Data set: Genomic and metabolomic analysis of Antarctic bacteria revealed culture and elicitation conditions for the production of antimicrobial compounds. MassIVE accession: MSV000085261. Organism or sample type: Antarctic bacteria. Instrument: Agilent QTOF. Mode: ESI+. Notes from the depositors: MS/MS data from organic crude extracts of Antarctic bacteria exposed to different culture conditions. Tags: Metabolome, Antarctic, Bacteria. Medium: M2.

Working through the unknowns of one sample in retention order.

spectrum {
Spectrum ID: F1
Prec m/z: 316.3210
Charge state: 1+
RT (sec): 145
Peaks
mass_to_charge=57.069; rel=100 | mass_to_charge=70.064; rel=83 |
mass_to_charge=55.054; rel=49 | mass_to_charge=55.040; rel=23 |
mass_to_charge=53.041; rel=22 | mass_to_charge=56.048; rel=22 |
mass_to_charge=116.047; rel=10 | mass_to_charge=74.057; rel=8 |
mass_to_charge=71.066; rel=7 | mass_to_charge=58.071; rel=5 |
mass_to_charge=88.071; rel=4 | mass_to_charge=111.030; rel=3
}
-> [M+H]+ of C19H41NO2; a weak lead is 2-[2-hydroxyethyl(pentadecyl)amino]ethanol, CCCCCCCCCCCCCCCN(CCO)CCO or something close to it. Confidence 0.54.
Ranked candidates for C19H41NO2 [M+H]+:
2-[2-hydroxyethyl(pentadecyl)amino]ethanol, CCCCCCCCCCCCCCCN(CCO)CCO (0.54)
not listed (0.46)

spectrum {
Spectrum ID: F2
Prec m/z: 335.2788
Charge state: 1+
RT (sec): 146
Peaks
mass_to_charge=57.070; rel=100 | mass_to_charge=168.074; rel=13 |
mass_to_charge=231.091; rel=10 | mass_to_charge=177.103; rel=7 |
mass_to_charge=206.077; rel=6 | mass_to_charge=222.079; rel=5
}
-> Ion C18H39O5+, likely [M+H]+ of C18H38O5; structure open. A better scan would help confirm this. Confidence 0.92.
Ranked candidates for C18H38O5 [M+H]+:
2-[2-[2-(2-decoxyethoxy)ethoxy]ethoxy]ethanol, CCCCCCCCCCOCCOCCOCCOCCO (0.42)
2-[2-[2-[2-(3-methylnonoxy)ethoxy]ethoxy]ethoxy]ethanol, CCCCCCC(C)CCOCCOCCOCCOCCO (0.05)
not listed (0.53)

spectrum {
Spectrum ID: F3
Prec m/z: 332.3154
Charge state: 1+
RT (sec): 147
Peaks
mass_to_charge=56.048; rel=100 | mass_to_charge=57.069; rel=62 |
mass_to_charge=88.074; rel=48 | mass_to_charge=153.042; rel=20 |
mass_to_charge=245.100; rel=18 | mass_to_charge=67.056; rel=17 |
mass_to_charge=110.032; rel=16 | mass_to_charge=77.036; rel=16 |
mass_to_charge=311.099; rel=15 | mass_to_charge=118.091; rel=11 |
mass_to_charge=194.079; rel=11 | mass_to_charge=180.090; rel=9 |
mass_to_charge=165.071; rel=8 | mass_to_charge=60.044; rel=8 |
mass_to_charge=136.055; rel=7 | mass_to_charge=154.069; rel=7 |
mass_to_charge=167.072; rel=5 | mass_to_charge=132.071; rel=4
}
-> Ion formula probably C19H42NO3+. Another ion of the same compound would help confirm this. Confidence 0.73.

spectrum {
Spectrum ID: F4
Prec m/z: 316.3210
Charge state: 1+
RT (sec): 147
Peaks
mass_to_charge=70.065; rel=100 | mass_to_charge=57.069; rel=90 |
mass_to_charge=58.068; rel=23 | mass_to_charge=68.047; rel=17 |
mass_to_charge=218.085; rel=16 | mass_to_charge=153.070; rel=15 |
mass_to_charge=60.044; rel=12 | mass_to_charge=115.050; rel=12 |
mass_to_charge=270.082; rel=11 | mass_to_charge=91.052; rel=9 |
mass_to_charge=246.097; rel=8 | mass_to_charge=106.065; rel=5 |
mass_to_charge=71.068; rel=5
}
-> [M+H]+ of C19H41NO2; a weak lead is 2-[2-hydroxyethyl(pentadecyl)amino]ethanol, CCCCCCCCCCCCCCCN(CCO)CCO or something close to it. Confidence 0.52.
Ranked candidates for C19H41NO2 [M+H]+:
2-[2-hydroxyethyl(pentadecyl)amino]ethanol, CCCCCCCCCCCCCCCN(CCO)CCO (0.52)
not listed (0.48)

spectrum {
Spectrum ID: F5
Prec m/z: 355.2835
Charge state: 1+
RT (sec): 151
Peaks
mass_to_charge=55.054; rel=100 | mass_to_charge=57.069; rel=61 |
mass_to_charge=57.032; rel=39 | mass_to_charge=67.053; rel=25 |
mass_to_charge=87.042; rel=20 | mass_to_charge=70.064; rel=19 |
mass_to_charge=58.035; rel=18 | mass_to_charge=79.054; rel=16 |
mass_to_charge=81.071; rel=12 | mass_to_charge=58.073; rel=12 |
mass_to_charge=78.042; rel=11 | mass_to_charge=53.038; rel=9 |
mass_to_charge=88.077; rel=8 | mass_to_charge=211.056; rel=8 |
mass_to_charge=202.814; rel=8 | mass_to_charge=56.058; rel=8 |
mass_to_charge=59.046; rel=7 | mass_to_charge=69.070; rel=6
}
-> Low-mass fragments fit 57.069 C4H9+, 57.032 C3H5O+, 55.054 C4H7+.

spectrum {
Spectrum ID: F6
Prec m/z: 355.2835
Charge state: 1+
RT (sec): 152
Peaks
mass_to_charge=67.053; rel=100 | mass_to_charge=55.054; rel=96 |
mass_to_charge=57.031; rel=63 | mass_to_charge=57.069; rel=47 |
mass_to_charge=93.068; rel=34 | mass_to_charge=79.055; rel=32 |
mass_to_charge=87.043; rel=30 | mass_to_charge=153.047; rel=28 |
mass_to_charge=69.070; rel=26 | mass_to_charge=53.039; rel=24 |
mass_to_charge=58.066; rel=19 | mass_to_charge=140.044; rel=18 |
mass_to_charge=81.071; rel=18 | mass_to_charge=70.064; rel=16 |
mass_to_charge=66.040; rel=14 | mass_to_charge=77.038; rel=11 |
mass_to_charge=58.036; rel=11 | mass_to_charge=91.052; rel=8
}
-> Low-mass fragments fit 79.055 C6H7+, 57.069 C4H9+, 55.054 C4H7+.

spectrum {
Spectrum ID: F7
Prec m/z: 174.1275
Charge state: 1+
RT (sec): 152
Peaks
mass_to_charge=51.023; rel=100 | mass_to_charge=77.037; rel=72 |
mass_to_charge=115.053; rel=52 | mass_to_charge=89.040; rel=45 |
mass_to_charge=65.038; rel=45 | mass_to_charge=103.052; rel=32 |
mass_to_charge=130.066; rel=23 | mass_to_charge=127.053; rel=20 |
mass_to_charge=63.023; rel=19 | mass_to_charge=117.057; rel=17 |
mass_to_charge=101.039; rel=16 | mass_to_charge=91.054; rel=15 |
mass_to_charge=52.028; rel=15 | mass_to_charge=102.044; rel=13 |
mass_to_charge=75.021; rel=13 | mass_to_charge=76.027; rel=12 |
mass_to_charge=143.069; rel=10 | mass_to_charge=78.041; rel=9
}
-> Mass differences fit C3H9N to 115.053. [M+H]+ of C12H15N; best candidate, uncertain: 2,2,4-Trimethyl-1,2-dihydroquinoline, CC1=CC(C)(C)Nc2ccccc21. Confidence 0.56.
Ranked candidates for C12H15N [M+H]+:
2,2,4-Trimethyl-1,2-dihydroquinoline, CC1=CC(C)(C)Nc2ccccc21 (0.56)
not listed (0.44)

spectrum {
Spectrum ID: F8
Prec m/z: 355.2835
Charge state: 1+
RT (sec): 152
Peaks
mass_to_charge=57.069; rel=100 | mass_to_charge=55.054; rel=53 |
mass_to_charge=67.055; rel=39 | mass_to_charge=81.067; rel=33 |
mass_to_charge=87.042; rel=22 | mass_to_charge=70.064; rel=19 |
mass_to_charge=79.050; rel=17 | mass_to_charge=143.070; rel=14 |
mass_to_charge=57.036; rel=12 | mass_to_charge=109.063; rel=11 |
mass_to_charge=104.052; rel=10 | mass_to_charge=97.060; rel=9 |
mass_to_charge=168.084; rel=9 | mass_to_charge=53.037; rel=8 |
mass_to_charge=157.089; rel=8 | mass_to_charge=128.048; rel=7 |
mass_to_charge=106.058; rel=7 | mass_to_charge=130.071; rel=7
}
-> Low-mass fragments fit 67.055 C5H7+, 57.069 C4H9+, 55.054 C4H7+.

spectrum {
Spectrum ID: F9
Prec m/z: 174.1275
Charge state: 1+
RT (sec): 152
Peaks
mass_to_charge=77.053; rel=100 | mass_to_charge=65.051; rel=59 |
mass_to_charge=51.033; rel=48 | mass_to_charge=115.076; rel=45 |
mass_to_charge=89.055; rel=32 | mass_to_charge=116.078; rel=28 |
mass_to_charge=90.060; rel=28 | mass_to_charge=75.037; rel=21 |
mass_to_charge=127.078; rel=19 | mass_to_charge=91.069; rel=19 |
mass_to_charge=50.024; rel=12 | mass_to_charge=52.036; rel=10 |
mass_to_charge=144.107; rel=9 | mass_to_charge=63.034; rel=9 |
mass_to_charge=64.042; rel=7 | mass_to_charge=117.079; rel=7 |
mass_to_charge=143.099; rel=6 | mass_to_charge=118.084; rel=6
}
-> Composition C12H16N+; not identified further. A better scan would help confirm this. Some main peaks are unassigned, so the spectrum may be mixed.

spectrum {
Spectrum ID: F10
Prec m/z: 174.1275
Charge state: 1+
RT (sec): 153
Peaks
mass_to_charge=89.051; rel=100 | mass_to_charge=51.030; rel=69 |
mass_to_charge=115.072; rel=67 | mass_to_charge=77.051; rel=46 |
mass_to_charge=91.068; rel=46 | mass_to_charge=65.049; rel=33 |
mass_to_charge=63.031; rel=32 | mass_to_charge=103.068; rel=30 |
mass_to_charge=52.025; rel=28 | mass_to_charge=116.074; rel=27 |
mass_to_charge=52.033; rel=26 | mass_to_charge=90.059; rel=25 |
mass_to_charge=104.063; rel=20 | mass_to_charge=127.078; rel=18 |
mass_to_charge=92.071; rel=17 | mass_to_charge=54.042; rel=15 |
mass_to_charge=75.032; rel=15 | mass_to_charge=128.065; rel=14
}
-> Composition C12H16N+; not identified further. A better scan would help confirm this. Some main peaks are unassigned, so the spectrum may be mixed.

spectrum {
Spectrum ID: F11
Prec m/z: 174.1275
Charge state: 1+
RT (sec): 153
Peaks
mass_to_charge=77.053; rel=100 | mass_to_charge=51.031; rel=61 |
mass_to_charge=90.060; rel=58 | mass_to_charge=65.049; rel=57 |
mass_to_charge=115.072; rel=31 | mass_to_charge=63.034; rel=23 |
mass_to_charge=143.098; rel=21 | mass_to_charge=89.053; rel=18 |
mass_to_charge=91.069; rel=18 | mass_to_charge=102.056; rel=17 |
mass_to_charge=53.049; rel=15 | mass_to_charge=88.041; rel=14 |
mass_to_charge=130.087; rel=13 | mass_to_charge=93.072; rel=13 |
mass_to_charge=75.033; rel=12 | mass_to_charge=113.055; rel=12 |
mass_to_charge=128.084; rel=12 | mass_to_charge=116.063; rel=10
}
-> Composition C12H16N+; not identified further. A better scan would help confirm this. Some main peaks are unassigned, so the spectrum may be mixed.

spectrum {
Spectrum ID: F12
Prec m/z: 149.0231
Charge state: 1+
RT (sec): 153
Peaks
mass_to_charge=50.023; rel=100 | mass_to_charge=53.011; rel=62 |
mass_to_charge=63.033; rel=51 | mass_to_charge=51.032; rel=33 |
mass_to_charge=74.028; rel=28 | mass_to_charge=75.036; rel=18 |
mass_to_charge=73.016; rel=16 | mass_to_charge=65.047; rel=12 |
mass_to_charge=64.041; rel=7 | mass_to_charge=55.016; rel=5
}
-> Ion formula probably C8H5O3+. Some main peaks are unassigned, so the spectrum may be mixed.

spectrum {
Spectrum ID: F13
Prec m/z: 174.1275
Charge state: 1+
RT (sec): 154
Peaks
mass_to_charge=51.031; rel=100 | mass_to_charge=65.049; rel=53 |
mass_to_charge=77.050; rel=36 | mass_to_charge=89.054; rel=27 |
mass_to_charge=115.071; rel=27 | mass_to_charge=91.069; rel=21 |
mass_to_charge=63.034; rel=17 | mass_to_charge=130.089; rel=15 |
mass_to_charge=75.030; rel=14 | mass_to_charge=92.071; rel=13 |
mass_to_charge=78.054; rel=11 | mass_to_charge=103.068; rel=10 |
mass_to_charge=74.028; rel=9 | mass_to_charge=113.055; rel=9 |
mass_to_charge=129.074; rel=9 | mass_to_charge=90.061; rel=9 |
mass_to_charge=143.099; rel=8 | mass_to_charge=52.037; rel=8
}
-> Composition C12H16N+; not identified further. A better scan would help confirm this. Some main peaks are unassigned, so the spectrum may be mixed.

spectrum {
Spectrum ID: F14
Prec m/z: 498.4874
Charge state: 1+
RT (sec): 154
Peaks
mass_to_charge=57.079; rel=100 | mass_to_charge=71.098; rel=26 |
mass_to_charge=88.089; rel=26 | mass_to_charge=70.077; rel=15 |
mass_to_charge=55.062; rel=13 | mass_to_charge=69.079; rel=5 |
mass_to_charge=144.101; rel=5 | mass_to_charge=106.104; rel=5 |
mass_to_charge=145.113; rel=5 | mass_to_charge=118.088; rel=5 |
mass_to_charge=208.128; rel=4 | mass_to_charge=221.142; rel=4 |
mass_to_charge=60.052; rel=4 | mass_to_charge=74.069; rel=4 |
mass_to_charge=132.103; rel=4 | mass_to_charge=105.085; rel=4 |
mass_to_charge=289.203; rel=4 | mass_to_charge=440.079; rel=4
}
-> Composition C31H64NO3+; not identified further. A better scan would help confirm this. Some main peaks are unassigned, so the spectrum may be mixed.

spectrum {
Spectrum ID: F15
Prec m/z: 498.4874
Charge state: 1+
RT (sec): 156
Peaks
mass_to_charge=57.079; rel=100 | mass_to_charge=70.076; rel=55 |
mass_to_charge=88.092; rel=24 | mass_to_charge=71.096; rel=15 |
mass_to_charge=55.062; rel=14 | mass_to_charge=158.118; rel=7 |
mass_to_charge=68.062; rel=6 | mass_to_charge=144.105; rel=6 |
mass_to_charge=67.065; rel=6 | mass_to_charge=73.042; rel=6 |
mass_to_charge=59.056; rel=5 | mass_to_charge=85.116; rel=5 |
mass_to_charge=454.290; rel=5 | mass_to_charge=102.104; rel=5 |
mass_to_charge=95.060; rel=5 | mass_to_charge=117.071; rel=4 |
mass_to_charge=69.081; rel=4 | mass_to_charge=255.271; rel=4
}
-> Composition C31H64NO3+; not identified further. A better scan would help confirm this. Some main peaks are unassigned, so the spectrum may be mixed.

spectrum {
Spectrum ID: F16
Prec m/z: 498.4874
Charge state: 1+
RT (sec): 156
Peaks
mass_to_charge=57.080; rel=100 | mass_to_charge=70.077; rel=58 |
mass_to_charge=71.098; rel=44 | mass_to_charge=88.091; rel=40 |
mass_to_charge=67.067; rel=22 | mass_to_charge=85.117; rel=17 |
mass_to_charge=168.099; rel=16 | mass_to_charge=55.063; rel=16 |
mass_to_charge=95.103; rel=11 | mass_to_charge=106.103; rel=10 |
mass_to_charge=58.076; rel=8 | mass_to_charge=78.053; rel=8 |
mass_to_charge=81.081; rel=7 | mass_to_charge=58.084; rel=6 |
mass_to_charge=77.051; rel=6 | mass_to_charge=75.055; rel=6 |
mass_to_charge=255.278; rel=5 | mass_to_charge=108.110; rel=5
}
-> Composition C31H64NO3+; not identified further. A better scan would help confirm this. Some main peaks are unassigned, so the spectrum may be mixed.

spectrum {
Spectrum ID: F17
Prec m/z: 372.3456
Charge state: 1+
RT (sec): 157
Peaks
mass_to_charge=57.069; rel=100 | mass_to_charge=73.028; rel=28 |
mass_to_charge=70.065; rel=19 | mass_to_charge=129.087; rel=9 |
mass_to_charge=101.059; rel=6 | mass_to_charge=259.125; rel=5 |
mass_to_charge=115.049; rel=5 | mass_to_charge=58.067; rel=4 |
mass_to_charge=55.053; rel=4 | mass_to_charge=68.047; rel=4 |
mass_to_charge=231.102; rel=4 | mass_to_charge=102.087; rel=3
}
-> Ion formula probably C22H46NO3+. A better scan would help confirm this. Confidence 0.71.

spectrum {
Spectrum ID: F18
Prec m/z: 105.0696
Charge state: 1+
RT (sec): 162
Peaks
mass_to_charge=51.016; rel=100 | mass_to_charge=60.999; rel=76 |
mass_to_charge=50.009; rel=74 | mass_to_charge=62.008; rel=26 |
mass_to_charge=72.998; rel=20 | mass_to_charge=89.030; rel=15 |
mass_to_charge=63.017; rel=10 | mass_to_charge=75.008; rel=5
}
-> Composition C8H9+; not identified further. Some main peaks are unassigned, so the spectrum may be mixed.

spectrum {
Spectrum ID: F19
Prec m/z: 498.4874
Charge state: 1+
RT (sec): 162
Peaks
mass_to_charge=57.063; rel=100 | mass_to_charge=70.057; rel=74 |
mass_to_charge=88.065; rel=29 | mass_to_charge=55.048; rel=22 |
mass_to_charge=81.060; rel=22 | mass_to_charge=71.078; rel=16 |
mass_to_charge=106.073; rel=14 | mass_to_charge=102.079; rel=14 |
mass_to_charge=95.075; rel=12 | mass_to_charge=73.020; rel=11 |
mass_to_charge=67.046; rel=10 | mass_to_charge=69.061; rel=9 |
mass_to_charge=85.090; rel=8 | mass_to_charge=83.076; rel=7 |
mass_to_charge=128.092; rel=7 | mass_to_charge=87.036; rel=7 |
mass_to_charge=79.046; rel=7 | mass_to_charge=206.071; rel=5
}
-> Composition C31H64NO3+; not identified further. A better scan would help confirm this. Some main peaks are unassigned, so the spectrum may be mixed.

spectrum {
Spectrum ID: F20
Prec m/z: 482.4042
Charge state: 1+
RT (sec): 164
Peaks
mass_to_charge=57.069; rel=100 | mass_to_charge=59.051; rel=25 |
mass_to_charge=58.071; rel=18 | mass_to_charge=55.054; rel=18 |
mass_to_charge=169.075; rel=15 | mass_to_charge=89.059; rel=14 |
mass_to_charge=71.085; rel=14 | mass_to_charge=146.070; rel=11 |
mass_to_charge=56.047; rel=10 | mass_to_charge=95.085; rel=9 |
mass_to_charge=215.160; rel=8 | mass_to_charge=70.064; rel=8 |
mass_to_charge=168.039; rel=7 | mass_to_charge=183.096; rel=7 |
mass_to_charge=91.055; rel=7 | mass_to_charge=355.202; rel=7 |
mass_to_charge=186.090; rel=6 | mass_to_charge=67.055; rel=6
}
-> Ion C25H56NO7+, likely [M+NH4]+ of C25H52O7; structure open. A better scan would help confirm this. Confidence 0.84.
Ranked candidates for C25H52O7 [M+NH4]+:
CCCCCCCCCCCCCOCCOCCOCCOCCOCCOCCO (0.06)
CC(C)CCCCCCCCCCOCCOCCOCCOCCOCCOCCO (0.04)
CCCCCCCOCCOCCOCCOCCOCCOCCOCCCCCC (0.03)
not listed (0.87)

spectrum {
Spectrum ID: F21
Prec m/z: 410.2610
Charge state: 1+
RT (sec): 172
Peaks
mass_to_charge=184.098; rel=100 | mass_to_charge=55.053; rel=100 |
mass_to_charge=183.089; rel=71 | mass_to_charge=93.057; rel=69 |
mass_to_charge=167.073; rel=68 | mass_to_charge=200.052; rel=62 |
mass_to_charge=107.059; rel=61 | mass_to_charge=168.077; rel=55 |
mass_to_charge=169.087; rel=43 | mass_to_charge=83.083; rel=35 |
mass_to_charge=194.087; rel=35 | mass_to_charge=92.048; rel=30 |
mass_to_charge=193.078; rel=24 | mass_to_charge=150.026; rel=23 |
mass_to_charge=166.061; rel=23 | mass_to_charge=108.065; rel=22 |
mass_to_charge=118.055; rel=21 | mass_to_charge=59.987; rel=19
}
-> Ion formula probably C25H36N3S+. Confidence 0.78.

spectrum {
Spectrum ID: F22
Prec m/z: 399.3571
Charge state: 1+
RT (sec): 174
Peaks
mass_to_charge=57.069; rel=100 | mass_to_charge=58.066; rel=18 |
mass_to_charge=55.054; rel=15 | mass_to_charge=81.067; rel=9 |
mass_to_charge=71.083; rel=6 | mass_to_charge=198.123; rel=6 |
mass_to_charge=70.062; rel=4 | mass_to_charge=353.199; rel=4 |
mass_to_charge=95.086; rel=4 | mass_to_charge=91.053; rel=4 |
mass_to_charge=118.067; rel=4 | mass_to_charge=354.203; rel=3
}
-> Ion formula probably C23H47N2O3+. Another ion of the same compound would help confirm this. Confidence 0.54.

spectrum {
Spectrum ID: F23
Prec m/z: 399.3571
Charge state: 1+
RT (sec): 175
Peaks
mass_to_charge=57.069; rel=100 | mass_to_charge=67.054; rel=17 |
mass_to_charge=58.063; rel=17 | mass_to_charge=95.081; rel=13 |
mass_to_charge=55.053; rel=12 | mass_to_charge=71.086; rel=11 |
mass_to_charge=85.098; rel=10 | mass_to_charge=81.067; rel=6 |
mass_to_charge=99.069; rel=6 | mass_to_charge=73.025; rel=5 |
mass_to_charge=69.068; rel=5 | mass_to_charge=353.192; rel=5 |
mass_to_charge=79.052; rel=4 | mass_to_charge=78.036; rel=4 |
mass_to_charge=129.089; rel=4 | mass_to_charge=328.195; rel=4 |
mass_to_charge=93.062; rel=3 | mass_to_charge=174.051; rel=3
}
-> Ion formula probably C23H47N2O3+. Another ion of the same compound would help confirm this. Confidence 0.52.

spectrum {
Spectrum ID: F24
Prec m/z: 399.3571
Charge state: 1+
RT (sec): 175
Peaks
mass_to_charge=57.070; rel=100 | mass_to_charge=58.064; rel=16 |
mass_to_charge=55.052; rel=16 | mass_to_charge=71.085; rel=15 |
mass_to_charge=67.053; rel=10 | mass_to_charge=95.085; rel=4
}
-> Low-mass fragments fit 58.064 C3H8N+, 57.070 C4H9+, 55.052 C4H7+. Ranked ion formulas (unconfirmed): C23H47N2O3+, score 0.65. The first would be C23H46N2O3 as [M+H]+.

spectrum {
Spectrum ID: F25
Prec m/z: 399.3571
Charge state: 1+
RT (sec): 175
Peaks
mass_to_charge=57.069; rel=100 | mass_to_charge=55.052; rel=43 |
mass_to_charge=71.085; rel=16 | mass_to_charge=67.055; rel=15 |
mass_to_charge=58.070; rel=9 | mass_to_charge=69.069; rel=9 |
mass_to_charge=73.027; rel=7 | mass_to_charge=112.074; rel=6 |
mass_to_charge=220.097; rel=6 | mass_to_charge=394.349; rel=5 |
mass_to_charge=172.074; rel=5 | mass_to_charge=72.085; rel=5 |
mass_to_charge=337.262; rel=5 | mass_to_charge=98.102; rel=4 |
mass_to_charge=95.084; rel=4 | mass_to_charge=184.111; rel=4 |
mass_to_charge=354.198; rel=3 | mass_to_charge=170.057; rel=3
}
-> Low-mass fragments fit 71.085 C5H11+, 57.069 C4H9+, 55.052 C4H7+. Ranked ion formulas (unconfirmed): C23H47N2O3+, score 0.57; C28H47O+, score 0.20. The first would be C23H46N2O3 as [M+H]+.
